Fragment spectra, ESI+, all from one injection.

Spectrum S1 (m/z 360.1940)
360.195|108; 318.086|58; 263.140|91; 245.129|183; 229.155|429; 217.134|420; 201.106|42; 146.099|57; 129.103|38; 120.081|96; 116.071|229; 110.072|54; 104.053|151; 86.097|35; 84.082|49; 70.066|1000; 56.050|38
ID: Small ions: 120.081 C8H10N+, 116.071 C5H10NO2+, 110.072 C5H8N3+. Formula: undetermined. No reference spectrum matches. Retention 4.7 min.

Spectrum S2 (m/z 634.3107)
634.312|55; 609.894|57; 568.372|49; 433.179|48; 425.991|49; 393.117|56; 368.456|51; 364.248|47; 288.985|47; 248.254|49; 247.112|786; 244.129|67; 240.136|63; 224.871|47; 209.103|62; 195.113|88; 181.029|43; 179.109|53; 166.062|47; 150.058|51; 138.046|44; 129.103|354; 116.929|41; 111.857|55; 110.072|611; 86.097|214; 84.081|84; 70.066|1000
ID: Small ions: 129.103 C6H13N2O+, 110.072 C5H8N3+, 86.097 C5H12N+, 84.081 C5H10N+. Commonly read as 110.072 (histidine immonium), 86.097 (leucine or isoleucine immonium), though other structures fit. Formula: undetermined. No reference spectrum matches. Retention 4.8 min.

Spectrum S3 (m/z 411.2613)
213.124|1000 "C10H17N2O3+"; 171.150|75 "C9H19N2O+"; 116.071|133 "C5H10NO2+"; 72.082|110 "C4H10N+"; 70.066|418 "C4H8N+"
ID: Likely CC(C)C(N)C(=O)NC(C(=O)N1CCCC1C(=O)N1CCCC1C(=O)O)C(C)C or a close isomer (C20H34N4O5, [M+H]+). Likely class: Polypeptides. Estimated probability 0.75. Retention 4.8 min.
Candidates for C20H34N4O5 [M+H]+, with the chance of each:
- CC(C)C(N)C(=O)NC(C(=O)N1CCCC1C(=O)N1CCCC1C(=O)O)C(C)C (0.75)
- other (0.25)

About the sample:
Species: Yokenella regensburgei
Mass spectrometer: Q Exactive
Preparation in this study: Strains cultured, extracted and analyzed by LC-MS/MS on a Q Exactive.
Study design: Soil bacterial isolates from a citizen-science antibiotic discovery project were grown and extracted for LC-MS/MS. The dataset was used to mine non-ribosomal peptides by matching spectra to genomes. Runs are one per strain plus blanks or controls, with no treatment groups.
This injection: strain: BAC068
Study: Tiny Earth JGI strains Batch 1
